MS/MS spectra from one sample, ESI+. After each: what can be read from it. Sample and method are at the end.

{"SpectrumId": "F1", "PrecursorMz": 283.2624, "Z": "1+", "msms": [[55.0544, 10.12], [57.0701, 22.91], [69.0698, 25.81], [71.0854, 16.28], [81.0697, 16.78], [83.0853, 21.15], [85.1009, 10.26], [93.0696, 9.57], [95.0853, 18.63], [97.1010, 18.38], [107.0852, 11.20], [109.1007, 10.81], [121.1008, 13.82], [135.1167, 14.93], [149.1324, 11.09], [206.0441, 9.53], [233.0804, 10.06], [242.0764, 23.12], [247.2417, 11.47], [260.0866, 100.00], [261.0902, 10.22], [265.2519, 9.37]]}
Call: Composition C18H35O2+; not identified further. Observed at 2.8 min.
Annotated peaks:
55.0544 C4H7+
57.0701 C4H9+
69.0698 C5H9+
71.0854 C5H11+
81.0697 C6H9+
83.0853 C6H11+
85.1009 C6H13+
93.0696 C7H9+
95.0853 C7H11+
97.1010 C7H13+
107.0852 C8H11+
109.1007 C8H13+
135.1167 C10H15+
149.1324 C11H17+
247.2417 C18H31+
265.2519 C18H33O+

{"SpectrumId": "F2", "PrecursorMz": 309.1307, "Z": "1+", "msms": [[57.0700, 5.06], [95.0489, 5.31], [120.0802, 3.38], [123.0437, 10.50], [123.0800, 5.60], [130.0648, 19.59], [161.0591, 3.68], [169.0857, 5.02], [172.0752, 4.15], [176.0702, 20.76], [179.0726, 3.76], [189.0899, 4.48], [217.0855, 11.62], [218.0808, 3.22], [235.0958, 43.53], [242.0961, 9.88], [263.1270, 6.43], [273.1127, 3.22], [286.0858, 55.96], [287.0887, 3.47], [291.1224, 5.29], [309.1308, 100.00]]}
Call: Low-mass fragments fit 169.0857 C9H13O3+, 130.0648 C9H8N+, 123.0800 C8H11O+, 123.0437 C7H7O2+, 120.0802 C8H10N+, 95.0489 C6H7O+, 57.0700 C4H9+. Often a marker: 130.0648 (indole methylene); isomers are possible. Observed at 2.9 min.

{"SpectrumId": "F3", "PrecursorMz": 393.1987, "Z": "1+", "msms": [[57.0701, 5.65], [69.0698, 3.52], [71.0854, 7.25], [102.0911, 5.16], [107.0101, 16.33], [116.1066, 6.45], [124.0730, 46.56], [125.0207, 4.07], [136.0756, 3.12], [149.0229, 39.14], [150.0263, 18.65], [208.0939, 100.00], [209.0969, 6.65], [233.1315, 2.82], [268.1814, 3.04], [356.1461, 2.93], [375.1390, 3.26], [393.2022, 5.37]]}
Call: Tentative composition C18H30N2NaO6+. Observed at 2.9 min.
Annotated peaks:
57.0701 C4H9+
71.0854 C5H11+
102.0911 C5H12NO+
107.0101 C4H4NaO2+
116.1066 C6H14NO+
124.0730 C5H11NNaO+
125.0207 C4H6NaO3+
149.0229 C8H5O3+
208.0939 C9H15NNaO3+
393.2022 C18H30N2NaO6+ (precursor)

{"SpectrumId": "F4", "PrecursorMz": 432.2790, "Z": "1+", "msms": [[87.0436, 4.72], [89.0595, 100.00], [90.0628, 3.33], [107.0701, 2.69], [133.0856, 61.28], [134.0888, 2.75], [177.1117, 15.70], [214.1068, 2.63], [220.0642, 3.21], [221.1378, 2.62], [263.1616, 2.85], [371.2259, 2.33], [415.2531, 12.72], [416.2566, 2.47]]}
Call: Likely Nonaethylene glycol, OCCOCCOCCOCCOCCOCCOCCOCCOCCO (C18H38O10, [M+NH4]+). Observed at 2.9 min.
Annotated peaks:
87.0436 C4H7O2+
89.0595 C4H9O2+ (*CCOCCO)
133.0856 C6H13O3+ (*CCOCCOCCO)
177.1117 C8H17O4+ (*CCOCCOCCOCCO)
415.2531 C18H39O10+
Chance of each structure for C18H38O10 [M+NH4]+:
87% Nonaethylene glycol, OCCOCCOCCOCCOCCOCCOCCOCCOCCO
13% other

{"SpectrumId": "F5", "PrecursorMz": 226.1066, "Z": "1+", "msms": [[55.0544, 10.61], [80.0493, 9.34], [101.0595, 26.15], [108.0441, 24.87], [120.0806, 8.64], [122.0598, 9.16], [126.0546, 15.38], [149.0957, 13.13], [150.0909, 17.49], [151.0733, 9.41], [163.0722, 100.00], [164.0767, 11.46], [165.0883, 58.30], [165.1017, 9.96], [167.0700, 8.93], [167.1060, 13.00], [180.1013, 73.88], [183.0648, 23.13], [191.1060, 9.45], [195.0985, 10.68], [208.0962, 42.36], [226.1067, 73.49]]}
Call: C11H16NO4+; most likely C11H15NO4 as [M+H]+. No structure assigned. Observed at 2.9 min.
Annotated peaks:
55.0544 C4H7+
80.0493 C5H6N+
101.0595 C5H9O2+
108.0441 C6H6NO+
120.0806 C8H10N+
122.0598 C7H8NO+
126.0546 C6H8NO2+
149.0957 C10H13O+
150.0909 C9H12NO+
167.0700 C9H11O3+
167.1060 C10H15O2+
180.1013 C10H14NO2+
183.0648 C9H11O4+
208.0962 C11H14NO3+
226.1067 C11H16NO4+ (precursor)
Chance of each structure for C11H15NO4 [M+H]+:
11% 5-[2-formyl-5-(hydroxymethyl)pyrrol-1-yl]pentanoic acid, O=Cc1ccc(CO)n1CCCCC(=O)O (in silico)
89% other

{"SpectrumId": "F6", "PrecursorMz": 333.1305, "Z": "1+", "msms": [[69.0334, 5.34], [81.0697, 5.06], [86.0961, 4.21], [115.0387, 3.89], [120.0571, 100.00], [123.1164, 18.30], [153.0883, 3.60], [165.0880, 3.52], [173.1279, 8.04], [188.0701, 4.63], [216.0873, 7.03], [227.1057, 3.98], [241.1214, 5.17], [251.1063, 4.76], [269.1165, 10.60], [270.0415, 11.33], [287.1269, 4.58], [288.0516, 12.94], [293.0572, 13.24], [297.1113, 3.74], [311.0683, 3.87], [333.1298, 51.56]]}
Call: Low-mass fragments fit 173.1279 C8H17N2O2+, 123.1164 C9H15+, 81.0697 C6H9+, 69.0334 C4H5O+. Observed at 2.9 min.

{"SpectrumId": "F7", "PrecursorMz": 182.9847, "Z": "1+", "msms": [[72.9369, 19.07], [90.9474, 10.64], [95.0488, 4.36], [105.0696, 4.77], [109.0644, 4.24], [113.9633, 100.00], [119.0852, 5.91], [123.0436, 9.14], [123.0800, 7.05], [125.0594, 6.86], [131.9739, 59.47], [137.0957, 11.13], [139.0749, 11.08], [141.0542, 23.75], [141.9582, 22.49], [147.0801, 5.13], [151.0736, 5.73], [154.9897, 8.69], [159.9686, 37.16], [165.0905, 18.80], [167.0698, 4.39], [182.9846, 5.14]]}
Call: Probably not a sample metabolite as such: iron adduct ion, FeC5H7N2O2+. A better scan would help confirm this. Observed at 2.9 min.

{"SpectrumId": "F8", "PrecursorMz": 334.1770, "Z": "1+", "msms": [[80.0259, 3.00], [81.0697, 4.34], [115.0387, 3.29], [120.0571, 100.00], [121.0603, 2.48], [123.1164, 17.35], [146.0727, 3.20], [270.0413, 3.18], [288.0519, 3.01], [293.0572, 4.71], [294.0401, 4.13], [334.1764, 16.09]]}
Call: C16H29ClNO4+; most likely C16H28ClNO4 as [M+H]+. No structure assigned. Observed at 2.9 min.
Annotated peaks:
81.0697 C6H9+
120.0571 C5H11ClN+
123.1164 C9H15+
334.1764 C16H29ClNO4+ (precursor)
Chance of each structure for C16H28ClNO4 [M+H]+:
14% CC1(C)CC(OC(=O)CCCC(=O)O)CC(C)(C)N1CCCl (in silico)
86% other

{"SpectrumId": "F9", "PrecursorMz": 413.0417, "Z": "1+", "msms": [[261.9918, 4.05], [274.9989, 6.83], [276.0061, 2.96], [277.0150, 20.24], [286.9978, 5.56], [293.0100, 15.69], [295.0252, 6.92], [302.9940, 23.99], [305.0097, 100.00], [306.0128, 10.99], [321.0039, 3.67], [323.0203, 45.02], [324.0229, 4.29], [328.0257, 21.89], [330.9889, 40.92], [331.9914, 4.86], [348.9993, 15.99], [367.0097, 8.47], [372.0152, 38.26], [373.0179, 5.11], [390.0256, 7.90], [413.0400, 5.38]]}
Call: Probably not a sample metabolite as such: iron adduct ion, FeC18H17N2O6+. Observed at 3.0 min.

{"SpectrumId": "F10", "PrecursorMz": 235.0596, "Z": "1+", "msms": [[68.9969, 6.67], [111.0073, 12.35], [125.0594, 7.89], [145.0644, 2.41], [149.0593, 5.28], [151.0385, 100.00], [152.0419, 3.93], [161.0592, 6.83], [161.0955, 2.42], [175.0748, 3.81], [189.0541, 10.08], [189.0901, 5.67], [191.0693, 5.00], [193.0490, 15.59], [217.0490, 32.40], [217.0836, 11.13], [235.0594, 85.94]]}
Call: C12H11O5+; most likely C12H10O5 as [M+H]+. No structure assigned. Observed at 3.0 min.
Annotated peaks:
68.9969 C3HO2+
111.0073 C5H3O3+
149.0593 C9H9O2+
151.0385 C8H7O3+
161.0592 C10H9O2+
189.0541 C11H9O3+
191.0693 C11H11O3+
193.0490 C10H9O4+
217.0490 C12H9O4+
235.0594 C12H11O5+ (precursor)
Chance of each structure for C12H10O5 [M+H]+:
37% 6-(2,4-dihydroxy-6-methylphenyl)-4-hydroxypyran-2-one, Cc1cc(O)cc(O)c1-c1cc(O)cc(=O)o1
12% 3-acetyl-4,7-dihydroxy-5-methylchromen-2-one, CC(=O)c1c(O)c2c(C)cc(O)cc2oc1=O
3% 6-[(3,5-dihydroxyphenyl)methyl]-4-hydroxypyran-2-one, O=c1cc(O)cc(Cc2cc(O)cc(O)c2)o1
48% other

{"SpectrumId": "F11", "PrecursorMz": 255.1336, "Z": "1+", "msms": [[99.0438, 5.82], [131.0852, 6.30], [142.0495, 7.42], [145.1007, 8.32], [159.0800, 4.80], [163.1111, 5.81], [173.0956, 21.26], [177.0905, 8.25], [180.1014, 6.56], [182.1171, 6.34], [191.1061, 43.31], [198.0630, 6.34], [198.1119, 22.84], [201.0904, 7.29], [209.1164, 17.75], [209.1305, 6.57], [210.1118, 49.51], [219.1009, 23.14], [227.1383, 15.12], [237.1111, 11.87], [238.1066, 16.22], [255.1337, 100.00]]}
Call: C12H19N2O4+; most likely C12H18N2O4 as [M+H]+. No structure assigned. Observed at 3.0 min.
Annotated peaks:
99.0438 C5H7O2+
131.0852 C10H11+
142.0495 C6H8NO3+
145.1007 C11H13+
159.0800 C11H11O+
163.1111 C11H15O+
177.0905 C11H13O2+
180.1014 C10H14NO2+
182.1171 C10H16NO2+
198.0630 C8H10N2O4+•
198.1119 C10H16NO3+
210.1118 C11H16NO3+
227.1383 C11H19N2O3+
238.1066 C12H16NO4+
255.1337 C12H19N2O4+ (precursor)

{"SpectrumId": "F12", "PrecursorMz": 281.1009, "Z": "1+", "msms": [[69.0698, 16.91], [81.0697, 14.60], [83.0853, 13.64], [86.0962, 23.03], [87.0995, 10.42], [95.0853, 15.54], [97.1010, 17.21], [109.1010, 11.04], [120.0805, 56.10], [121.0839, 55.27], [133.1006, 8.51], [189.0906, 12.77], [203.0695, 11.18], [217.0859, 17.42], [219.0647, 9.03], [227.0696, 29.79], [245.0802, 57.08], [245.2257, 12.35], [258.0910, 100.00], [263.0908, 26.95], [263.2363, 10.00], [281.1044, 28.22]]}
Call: Mass differences fit H2O to 263.0908, 2 H2O to 245.0802, 3 H2O to 227.0696, CH2O2 + H2O to 217.0859. Low-mass fragments fit 133.1006 C10H13+, 120.0805 C8H10N+, 109.1010 C8H13+, 97.1010 C7H13+, 95.0853 C7H11+, 86.0962 C5H12N+, 83.0853 C6H11+, 81.0697 C6H9+, 69.0698 C5H9+. Often a marker: 120.0805 (phenylalanine immonium), 86.0962 (leucine or isoleucine immonium); isomers are possible. Observed at 3.0 min.

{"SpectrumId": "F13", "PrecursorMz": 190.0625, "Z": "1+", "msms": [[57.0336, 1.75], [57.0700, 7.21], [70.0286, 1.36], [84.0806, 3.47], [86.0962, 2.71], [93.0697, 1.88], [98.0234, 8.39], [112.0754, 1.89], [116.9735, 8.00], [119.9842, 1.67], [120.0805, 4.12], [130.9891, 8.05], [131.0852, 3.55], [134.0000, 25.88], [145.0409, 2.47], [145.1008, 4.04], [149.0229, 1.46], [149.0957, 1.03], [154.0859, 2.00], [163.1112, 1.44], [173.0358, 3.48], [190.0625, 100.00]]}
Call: C8H13ClNO2+; most likely C8H12ClNO2 as [M+H]+. No structure assigned. Observed at 3.0 min.
Annotated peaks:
57.0336 C3H5O+
57.0700 C4H9+
70.0286 C3H4NO+
84.0806 C5H10N+
86.0962 C5H12N+
93.0697 C7H9+
98.0234 C4H4NO2+
112.0754 C6H10NO+
116.9735 C4H2ClO2+
119.9842 C3H3ClNO2+
120.0805 C8H10N+
130.9891 C5H4ClO2+
134.0000 C4H5ClNO2+
145.0409 C7H10ClO+
154.0859 C8H12NO2+
173.0358 C8H10ClO2+
190.0625 C8H13ClNO2+ (precursor)

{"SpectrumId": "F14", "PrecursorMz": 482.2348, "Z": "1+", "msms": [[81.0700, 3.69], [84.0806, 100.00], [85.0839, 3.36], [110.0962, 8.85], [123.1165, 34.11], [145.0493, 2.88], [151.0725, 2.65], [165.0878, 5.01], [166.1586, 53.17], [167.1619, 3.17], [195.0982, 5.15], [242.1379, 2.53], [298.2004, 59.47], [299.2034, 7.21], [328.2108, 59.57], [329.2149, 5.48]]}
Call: C22H37NNaO9+; most likely C22H37NO9 as [M+Na]+. No structure assigned. Another ion of the same compound would help confirm this. Observed at 3.0 min.
Annotated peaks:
84.0806 C5H10N+
110.0962 C7H12N+
123.1165 C9H15+
165.0878 C8H14NaO2+
166.1586 C11H20N+
195.0982 C9H16NaO3+
298.2004 C16H28NO4+
328.2108 C17H30NO5+

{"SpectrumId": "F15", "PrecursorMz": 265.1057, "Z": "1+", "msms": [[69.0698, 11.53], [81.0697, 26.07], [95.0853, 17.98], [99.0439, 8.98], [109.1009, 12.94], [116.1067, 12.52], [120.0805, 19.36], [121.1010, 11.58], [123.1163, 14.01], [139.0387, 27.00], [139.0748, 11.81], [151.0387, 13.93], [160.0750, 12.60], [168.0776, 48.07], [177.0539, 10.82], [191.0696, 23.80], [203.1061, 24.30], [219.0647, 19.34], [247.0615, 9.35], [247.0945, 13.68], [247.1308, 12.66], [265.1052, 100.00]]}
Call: Mass differences fit H2O to 247.0945, C2H6O to 219.0647. Low-mass fragments fit 139.0387 C7H7O3+, 123.1163 C9H15+, 120.0805 C8H10N+, 116.1067 C6H14NO+, 109.1009 C8H13+, 99.0439 C5H7O2+, 95.0853 C7H11+, 81.0697 C6H9+, 69.0698 C5H9+. Often a marker: 120.0805 (phenylalanine immonium); isomers are possible. Observed at 3.0 min.

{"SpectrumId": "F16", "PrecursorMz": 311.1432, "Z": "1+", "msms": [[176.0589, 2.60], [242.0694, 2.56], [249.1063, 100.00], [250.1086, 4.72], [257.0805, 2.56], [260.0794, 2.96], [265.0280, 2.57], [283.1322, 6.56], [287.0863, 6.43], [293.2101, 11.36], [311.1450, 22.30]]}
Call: C10H20N6NaO4+; most likely C10H20N6O4 as [M+Na]+. No structure assigned. Another ion of the same compound would help confirm this. Observed at 3.0 min.
Annotated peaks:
249.1063 C8H14N6NaO2+
311.1450 C10H20N6NaO4+ (precursor)

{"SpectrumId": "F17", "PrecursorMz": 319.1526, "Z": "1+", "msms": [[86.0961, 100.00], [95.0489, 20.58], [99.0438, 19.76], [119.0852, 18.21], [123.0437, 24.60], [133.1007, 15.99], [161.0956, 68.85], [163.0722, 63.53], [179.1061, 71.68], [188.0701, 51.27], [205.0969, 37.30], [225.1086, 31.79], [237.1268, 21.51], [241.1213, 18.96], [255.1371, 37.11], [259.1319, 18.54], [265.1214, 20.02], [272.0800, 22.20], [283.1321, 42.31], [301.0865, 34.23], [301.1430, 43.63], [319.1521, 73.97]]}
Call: Mass differences fit H2O to 301.1430, 2 H2O to 283.1321, 3 H2O to 265.1214, CH2O2 + H2O to 255.1371. Low-mass fragments fit 133.1007 C10H13+, 123.0437 C7H7O2+, 119.0852 C9H11+, 99.0438 C5H7O2+, 95.0489 C6H7O+, 86.0961 C5H12N+. Often a marker: 86.0961 (leucine or isoleucine immonium); isomers are possible. Observed at 3.0 min.

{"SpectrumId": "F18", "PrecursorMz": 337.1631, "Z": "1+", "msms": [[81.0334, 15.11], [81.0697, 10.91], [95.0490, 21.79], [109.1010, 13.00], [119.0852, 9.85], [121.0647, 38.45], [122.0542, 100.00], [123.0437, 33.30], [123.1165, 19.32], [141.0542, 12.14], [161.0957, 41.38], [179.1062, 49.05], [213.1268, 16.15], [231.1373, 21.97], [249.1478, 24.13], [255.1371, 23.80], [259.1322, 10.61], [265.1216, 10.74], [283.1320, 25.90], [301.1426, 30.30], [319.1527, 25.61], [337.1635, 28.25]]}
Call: C18H25O6+; most likely C18H24O6 as [M+H]+. No structure assigned. Observed at 3.0 min.
Annotated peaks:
81.0334 C5H5O+
81.0697 C6H9+
95.0490 C6H7O+
109.1010 C8H13+
119.0852 C9H11+
121.0647 C8H9O+
123.0437 C7H7O2+
123.1165 C9H15+
141.0542 C7H9O3+
161.0957 C11H13O+
179.1062 C11H15O2+
213.1268 C15H17O+
231.1373 C15H19O2+
249.1478 C15H21O3+
255.1371 C17H19O2+
259.1322 C16H19O3+
265.1216 C18H17O2+
283.1320 C18H19O3+
301.1426 C18H21O4+
319.1527 C18H23O5+
337.1635 C18H25O6+ (precursor)

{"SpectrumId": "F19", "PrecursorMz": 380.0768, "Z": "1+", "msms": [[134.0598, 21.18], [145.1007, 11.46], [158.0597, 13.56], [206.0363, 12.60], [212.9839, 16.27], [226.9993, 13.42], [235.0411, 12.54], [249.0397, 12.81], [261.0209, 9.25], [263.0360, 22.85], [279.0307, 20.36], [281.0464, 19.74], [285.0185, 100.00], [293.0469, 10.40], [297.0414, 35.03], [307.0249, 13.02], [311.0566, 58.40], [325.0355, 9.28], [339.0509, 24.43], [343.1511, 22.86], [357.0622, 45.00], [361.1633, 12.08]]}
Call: Likely metal adduct ion. Observed at 3.1 min.

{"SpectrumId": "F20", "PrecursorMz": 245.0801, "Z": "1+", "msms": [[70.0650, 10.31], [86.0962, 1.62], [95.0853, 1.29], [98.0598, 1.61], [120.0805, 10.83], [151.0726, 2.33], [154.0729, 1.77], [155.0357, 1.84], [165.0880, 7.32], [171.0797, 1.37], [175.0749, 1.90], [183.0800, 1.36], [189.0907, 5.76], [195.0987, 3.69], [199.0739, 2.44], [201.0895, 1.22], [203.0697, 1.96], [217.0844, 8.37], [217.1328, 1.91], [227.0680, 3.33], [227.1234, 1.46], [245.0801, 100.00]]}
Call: Mass differences fit CO to 217.0844, C2H2O to 203.0697, CH2O2 to 199.0739, C2H2O3 to 171.0797. Low-mass fragments fit 98.0598 C5H8NO+, 95.0853 C7H11+, 86.0962 C5H12N+, 70.0650 C4H8N+. Often a marker: 70.0650 (proline immonium); isomers are possible. Observed at 3.1 min.

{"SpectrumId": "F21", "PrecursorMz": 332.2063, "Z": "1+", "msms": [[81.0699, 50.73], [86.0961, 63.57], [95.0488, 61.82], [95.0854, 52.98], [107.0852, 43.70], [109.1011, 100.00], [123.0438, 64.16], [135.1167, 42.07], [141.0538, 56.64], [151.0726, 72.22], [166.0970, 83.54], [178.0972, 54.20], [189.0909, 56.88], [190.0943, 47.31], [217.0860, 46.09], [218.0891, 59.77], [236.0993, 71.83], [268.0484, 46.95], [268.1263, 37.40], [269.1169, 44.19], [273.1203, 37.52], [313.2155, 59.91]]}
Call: Tentative composition C16H30NO6+. A better scan would help confirm this. Observed at 3.1 min.

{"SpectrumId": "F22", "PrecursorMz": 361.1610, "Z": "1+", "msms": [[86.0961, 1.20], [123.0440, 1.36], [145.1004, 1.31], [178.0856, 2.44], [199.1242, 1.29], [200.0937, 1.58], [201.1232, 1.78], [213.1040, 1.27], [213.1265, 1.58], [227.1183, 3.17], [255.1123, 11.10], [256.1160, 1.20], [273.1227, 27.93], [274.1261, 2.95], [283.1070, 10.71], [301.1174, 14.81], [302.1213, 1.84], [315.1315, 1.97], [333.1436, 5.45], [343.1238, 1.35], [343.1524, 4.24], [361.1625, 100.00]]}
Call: Probably not a sample metabolite as such: calcium adduct ion, CaC18H29N2OS+. Observed at 3.1 min.

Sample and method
Organism or sample type: Alternaria
Instrument: Q Exactive
Preparation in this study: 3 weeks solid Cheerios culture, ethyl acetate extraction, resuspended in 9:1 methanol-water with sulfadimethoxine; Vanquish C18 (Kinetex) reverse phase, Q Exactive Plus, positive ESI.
Material: fungal culture extract
Extract: ethyl acetate
Method: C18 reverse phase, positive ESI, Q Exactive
Time: 3 weeks
Title: Chemical and Genetic Fungal Diversity
